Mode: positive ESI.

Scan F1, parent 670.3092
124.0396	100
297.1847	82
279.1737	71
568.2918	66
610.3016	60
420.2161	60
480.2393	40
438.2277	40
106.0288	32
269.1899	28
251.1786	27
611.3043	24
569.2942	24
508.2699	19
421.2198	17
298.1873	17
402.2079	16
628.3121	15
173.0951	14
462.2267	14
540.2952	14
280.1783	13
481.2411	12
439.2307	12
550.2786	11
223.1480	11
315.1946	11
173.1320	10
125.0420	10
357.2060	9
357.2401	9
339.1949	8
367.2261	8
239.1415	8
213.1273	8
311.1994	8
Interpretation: Tentative composition C32H48NO14+. This scan alone may not settle the call. (p = 0.57). Retention time: 3.7 min.
Fragment ions: 173.0951 = C12H13O+; 173.1320 = C13H17+; 213.1273 = C15H17O+; 223.1480 = C17H19+; 239.1415 = C17H19O+; 251.1786 = C19H23+; 269.1899 = C19H25O+; 279.1737 = C20H23O+; 297.1847 = C20H25O2+; 311.1994 = C21H27O2+; 315.1946 = C20H27O3+; 339.1949 = C22H27O3+; 357.2060 = C22H29O4+; 357.2401 = C23H33O3+; 367.2261 = C24H31O3+; 438.2277 = C19H36NO10+; 480.2393 = C21H38NO11+ (C11H10O3 lost)

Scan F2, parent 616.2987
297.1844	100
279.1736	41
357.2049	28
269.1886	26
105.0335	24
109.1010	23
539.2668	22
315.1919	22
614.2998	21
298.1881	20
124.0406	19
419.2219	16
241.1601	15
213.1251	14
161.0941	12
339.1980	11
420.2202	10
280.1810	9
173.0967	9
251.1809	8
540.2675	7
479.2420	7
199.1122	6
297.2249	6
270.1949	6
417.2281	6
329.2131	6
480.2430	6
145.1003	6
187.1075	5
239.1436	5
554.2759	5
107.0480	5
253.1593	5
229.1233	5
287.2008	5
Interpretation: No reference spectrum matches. Formula candidates: C29H46NO13+, score 0.14. Retention time: 3.7 min.

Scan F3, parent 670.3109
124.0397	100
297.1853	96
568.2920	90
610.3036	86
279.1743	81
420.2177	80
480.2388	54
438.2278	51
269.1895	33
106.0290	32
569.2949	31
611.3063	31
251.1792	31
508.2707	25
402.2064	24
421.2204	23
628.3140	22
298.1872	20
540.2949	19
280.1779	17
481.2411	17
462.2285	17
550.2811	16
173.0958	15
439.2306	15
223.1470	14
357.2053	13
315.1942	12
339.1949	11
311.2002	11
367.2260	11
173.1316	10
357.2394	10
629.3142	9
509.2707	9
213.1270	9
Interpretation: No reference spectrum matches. Formula candidates: C32H48NO14+, score 0.13. Retention time: 3.7 min.

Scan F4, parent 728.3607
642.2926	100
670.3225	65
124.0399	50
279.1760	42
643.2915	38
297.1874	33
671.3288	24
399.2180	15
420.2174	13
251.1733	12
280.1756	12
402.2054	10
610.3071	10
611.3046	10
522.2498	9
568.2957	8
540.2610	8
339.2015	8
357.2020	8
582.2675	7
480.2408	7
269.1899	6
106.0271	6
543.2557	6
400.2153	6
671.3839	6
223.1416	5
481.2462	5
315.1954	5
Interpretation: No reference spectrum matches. Formula candidates: C39H54NO12+, score 0.12; C46H50NO7+, score 0.10. Retention time: 3.7 min.

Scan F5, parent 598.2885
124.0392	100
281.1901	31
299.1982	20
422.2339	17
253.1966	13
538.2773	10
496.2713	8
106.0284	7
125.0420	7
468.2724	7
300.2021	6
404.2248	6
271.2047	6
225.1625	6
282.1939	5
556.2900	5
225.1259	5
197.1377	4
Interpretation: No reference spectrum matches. Formula candidates: C26H48NO12S+, score 0.09. Retention time: 3.8 min.

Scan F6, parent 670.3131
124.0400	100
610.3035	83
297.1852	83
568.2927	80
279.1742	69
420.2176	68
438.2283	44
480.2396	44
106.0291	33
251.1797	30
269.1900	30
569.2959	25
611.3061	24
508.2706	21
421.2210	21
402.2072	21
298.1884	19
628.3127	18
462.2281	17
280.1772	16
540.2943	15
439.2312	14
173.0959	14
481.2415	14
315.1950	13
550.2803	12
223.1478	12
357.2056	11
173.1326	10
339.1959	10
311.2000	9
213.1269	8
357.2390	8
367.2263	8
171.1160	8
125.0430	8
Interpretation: [M+H]+ of C36H47NO11; a weak lead is C=C1CC(OC(C)=O)C(OC(=O)c2cccnc2)C(C)(C)C=CC(C)C(=O)C2(OC(C)=O)CC(C)C(OC(=O)C(C)C)C2C1OC(C)=O or something close to it. (p = 0.51). Retention time: 3.8 min.
Ranked candidates for C36H47NO11 [M+H]+: C=C1CC(OC(C)=O)C(OC(=O)c2cccnc2)C(C)(C)C=CC(C)C(=O)C2(OC(C)=O)CC(C)C(OC(=O)C(C)C)C2C1OC(C)=O 0.24; Esulatin M, (rel)-, C=C1C(OC(=O)C(C)C)CC(OC(=O)c2cccnc2)C(C)(C)C=CC(C)C(=O)C2(OC(C)=O)CC(C)C(OC(C)=O)C2C1OC(C)=O 0.09; not listed 0.67
Fragment ions: 106.0291 = C6H4NO+; 124.0400 = C6H6NO2+; 171.1160 = C13H15+; 173.0959 = C12H13O+; 173.1326 = C13H17+; 213.1269 = C15H17O+; 223.1478 = C17H19+; 251.1797 = C19H23+; 269.1900 = C19H25O+; 279.1742 = C20H23O+; 297.1852 = C20H25O2+; 311.2000 = C21H27O2+; 315.1950 = C20H27O3+; 339.1959 = C22H27O3+; 357.2056 = C22H29O4+; 357.2390 = C23H33O3+; 367.2263 = C24H31O3+; 508.2706 = C30H38NO6+ (C6H10O5 lost); 540.2943 = C31H42NO7+ (C5H6O4 lost); 550.2803 = C32H40NO7+ (C4H8O4 lost); 568.2927 = C32H42NO8+ (C4H6O3 lost); 610.3035 = C34H44NO9+ (C2H4O2 lost); 628.3127 = C34H46NO10+ (C2H2O lost)

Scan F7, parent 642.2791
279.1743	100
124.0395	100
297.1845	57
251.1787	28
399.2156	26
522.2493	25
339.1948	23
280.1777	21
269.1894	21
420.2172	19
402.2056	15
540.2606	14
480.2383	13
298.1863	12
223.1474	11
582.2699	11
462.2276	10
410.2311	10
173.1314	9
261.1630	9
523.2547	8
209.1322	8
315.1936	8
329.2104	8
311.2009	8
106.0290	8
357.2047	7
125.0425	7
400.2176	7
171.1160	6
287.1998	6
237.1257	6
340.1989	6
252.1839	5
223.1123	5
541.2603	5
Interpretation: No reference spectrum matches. Formula candidates: C30H44NO14+, score 0.12. Retention time: 3.8 min.

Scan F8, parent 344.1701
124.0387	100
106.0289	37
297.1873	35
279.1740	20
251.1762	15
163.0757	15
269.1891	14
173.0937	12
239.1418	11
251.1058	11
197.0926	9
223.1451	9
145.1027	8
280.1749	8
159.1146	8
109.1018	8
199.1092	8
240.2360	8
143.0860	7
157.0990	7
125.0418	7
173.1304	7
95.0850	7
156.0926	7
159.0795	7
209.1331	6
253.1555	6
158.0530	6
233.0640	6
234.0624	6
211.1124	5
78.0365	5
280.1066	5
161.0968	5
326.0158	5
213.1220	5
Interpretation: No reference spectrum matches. Formula candidates: C20H26NO2S+, score 0.25. By mass alone: 109.1018 C8H13+. Retention time: 3.8 min.

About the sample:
Source given for the study: eudicotyledons
Mass spectrometer: Maxis II q-TOF
Preparation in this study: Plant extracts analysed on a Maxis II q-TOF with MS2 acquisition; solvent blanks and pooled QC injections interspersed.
This injection: material: stem
Study: Various plant parts
